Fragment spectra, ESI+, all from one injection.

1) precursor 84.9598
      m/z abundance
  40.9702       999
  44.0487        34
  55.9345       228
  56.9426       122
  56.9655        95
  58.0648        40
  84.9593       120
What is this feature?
Likely inorganic or metal-containing ion.

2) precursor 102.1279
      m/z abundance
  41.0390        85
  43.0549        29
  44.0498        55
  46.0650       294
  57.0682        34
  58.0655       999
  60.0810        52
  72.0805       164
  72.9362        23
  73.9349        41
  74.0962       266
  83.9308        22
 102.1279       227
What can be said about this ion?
Likely Triethylamine, CCN(CC)CC (C6H15N, [M+H]+).
Ranked candidates for C6H15N [M+H]+: Triethylamine, CCN(CC)CC 80%; none of these 20%
Peak formulas, by exact mass: 102.1279 C6H16N+ (precursor); 74.0962 C4H12N+ (loss of C2H4); 72.0805 C4H10N+ (loss of C2H6); 60.0810 C3H10N+ (loss of C3H6); 58.0655 C3H8N+ (loss of C3H8); 46.0650 C2H8N+ (loss of C4H8); 44.0498 C2H6N+ (loss of C4H10); 41.0390 C3H5+ (loss of C3H11N)

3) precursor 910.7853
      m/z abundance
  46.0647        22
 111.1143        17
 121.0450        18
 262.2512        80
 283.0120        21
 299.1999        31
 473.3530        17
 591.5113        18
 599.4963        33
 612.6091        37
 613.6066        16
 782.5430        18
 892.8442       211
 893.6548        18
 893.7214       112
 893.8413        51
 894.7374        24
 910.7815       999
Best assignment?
Ion formula probably C58H104NO6+.

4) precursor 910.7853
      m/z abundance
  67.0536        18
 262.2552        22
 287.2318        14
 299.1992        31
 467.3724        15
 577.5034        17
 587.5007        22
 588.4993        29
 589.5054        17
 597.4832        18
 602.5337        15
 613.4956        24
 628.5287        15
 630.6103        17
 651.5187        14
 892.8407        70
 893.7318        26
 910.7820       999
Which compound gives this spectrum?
Ion formula probably C58H104NO6+.

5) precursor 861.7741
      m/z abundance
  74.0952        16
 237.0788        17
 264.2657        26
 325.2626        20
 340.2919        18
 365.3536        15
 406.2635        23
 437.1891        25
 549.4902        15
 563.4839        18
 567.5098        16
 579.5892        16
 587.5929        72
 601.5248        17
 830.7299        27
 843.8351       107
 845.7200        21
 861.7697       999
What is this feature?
Ion formula probably C54H102NO6+. The selected precursor is its M+1 isotope peak.

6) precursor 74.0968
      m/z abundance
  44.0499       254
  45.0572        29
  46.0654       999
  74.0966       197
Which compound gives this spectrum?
Composition C4H12N+; not identified further. Likely class: Organonitrogen compounds. A better scan would help confirm this.
Peak formulas, by exact mass: 74.0966 C4H12N+ (precursor); 46.0654 C2H8N+ (loss of C2H4); 44.0499 C2H6N+ (loss of C2H6)

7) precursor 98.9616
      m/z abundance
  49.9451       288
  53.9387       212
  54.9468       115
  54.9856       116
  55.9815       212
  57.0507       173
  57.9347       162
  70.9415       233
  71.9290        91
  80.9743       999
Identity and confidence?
Likely inorganic or metal-containing ion.

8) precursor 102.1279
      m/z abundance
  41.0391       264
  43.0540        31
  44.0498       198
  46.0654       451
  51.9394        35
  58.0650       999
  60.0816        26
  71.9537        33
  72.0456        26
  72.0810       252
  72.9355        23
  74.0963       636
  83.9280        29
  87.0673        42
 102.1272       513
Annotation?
Likely Triethylamine, CCN(CC)CC (C6H15N, [M+H]+).
Ranked candidates for C6H15N [M+H]+: Triethylamine, CCN(CC)CC 80%; none of these 20%
Peak formulas, by exact mass: 102.1272 C6H16N+ (precursor); 74.0963 C4H12N+ (loss of C2H4); 72.0810 C4H10N+ (loss of C2H6); 58.0650 C3H8N+ (loss of C3H8); 46.0654 C2H8N+ (loss of C4H8); 44.0498 C2H6N+ (loss of C4H10); 41.0391 C3H5+ (loss of C3H11N)

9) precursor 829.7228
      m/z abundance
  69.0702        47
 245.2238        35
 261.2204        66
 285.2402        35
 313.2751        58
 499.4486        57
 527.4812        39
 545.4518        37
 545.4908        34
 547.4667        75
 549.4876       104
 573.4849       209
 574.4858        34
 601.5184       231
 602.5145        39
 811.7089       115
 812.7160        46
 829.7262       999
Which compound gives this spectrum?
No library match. Formula: undetermined. Neutral losses: H2O to 811.7089. Small ions: 69.0702 C5H9+.

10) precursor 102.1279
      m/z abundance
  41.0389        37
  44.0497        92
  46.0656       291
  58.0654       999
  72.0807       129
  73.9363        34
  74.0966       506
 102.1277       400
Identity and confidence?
Likely Triethylamine, CCN(CC)CC (C6H15N, [M+H]+).
Ranked candidates for C6H15N [M+H]+: Triethylamine, CCN(CC)CC 80%; none of these 20%
Peak formulas, by exact mass: 102.1277 C6H16N+ (precursor); 74.0966 C4H12N+ (loss of C2H4); 72.0807 C4H10N+ (loss of C2H6); 58.0654 C3H8N+ (loss of C3H8); 46.0656 C2H8N+ (loss of C4H8); 44.0497 C2H6N+ (loss of C4H10)

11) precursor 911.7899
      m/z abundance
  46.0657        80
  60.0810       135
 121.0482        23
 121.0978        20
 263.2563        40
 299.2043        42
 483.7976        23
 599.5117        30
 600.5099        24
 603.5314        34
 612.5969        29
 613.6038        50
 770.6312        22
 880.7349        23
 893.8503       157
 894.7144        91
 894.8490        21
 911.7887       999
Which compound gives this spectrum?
Ion formula probably C58H104NO6+. The selected precursor is its M+1 isotope peak.

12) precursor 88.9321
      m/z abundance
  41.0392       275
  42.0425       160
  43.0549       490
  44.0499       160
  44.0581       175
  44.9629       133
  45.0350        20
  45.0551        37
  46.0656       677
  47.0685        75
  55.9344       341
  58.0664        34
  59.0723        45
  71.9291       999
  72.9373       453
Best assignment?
Probably not a sample metabolite as such: iron adduct ion, FeHO2+.

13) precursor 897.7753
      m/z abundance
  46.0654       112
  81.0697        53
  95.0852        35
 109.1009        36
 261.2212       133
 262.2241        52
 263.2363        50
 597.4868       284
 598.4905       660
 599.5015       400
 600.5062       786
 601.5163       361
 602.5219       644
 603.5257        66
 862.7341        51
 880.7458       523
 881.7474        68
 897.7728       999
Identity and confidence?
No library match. Formula: undetermined. Neutral losses: NH3 to 880.7458. Small ions: 81.0697 C6H9+, 46.0654 C2H8N+.

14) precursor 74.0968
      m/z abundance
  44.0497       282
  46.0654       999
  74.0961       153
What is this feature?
Composition C4H12N+; not identified further. Likely class: Organonitrogen compounds.
Peak formulas, by exact mass: 74.0961 C4H12N+ (precursor); 46.0654 C2H8N+ (loss of C2H4); 44.0497 C2H6N+ (loss of C2H6)

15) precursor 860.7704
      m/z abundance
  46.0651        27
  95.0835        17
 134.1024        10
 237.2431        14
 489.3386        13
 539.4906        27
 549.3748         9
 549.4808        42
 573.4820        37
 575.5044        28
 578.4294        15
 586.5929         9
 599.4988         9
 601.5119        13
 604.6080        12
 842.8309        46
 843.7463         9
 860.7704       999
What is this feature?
Ion formula probably C54H102NO6+.

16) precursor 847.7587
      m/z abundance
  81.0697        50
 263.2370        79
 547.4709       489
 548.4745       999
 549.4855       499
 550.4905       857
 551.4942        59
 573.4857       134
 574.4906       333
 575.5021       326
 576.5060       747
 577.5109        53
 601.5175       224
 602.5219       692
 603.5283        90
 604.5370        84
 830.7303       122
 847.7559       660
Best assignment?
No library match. Formula: undetermined. Neutral losses: NH3 to 830.7303. Small ions: 81.0697 C6H9+.

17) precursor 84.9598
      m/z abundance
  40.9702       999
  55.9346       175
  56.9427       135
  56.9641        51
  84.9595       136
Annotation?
Likely inorganic or metal-containing ion.

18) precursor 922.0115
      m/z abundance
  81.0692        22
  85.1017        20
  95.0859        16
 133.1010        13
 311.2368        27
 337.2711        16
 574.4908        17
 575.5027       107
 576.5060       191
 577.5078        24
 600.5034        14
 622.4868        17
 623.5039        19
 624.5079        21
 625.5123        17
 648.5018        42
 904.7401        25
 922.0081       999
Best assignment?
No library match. Formula: undetermined. Small ions: 133.1010 C10H13+, 95.0859 C7H11+, 85.1017 C6H13+, 81.0692 C6H9+.

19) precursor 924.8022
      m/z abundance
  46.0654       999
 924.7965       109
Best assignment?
Ion formula probably C59H106NO6+.

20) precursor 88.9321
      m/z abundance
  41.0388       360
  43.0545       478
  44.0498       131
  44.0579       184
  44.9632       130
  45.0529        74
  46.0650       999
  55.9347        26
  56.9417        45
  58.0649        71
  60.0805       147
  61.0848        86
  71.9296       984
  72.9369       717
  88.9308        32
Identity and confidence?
Probably not a sample metabolite as such: iron adduct ion, FeHO2+.

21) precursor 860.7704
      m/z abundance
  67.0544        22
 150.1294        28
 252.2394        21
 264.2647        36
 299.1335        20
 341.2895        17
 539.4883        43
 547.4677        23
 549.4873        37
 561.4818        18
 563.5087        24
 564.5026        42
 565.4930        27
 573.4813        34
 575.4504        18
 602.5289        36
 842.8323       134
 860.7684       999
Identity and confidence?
Ion formula probably C54H102NO6+.

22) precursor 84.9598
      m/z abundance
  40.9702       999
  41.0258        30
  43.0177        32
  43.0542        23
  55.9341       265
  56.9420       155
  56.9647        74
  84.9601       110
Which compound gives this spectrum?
Likely inorganic or metal-containing ion.

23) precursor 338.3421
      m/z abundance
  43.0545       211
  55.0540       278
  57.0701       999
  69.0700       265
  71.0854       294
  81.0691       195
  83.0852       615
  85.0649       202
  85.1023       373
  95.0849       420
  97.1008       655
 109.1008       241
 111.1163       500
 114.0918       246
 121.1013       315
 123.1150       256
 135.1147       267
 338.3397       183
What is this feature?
Tentatively the lipid FA 22:1 amide (C22H43NO, [M+H]+).
Peak formulas, by exact mass: 338.3397 C22H44NO+ (precursor); 121.1013 C9H13+; 114.0918 C6H12NO+; 111.1163 C8H15+; 109.1008 C8H13+; 97.1008 C7H13+; 95.0849 C7H11+; 85.0649 C5H9O+; 83.0852 C6H11+; 81.0691 C6H9+; 71.0854 C5H11+; 69.0700 C5H9+; 57.0701 C4H9+; 55.0540 C4H7+; 43.0545 C3H7+

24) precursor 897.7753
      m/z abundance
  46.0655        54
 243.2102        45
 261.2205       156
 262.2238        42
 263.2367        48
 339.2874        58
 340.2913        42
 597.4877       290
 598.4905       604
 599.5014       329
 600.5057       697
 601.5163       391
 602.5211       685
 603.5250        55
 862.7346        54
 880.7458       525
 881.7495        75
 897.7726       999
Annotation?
Composition C57H102NO6+; not identified further. The selected precursor is its M+1 isotope peak.

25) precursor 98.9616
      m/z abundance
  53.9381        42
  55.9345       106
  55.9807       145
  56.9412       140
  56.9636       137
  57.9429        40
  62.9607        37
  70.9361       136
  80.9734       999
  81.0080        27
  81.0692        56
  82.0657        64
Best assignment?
Likely inorganic or metal-containing ion.

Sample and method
Sample origin: Homo sapiens
MS platform: 6545 Q-TOF LC/MS
Sample metadata: dose: 40 uL injection
Dataset: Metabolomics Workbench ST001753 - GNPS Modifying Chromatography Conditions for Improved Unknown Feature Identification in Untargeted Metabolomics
